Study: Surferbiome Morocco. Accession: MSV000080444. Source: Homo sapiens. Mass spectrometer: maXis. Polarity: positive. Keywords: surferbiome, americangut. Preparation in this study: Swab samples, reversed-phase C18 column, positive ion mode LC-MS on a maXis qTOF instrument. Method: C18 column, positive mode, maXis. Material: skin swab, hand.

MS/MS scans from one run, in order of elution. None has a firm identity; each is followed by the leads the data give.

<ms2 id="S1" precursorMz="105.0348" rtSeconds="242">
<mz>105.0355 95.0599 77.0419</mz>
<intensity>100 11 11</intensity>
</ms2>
Tentative composition C7H5O+. Possibly formed in the source.

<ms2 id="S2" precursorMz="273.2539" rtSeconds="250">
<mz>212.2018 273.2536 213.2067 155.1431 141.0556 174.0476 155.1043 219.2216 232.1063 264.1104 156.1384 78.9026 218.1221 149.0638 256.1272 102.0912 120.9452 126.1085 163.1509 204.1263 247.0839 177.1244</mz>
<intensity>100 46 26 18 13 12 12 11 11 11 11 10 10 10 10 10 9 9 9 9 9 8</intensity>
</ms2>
Mass differences fit 3 H2O to 219.2216.

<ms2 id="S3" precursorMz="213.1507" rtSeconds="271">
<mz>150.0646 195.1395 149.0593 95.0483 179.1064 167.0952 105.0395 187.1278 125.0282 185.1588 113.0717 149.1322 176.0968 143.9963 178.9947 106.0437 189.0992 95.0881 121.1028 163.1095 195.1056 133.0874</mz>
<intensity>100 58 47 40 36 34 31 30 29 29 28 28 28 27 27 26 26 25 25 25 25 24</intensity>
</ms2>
Tentative composition C12H21O3+. Some main peaks are unassigned, so the spectrum may be mixed.
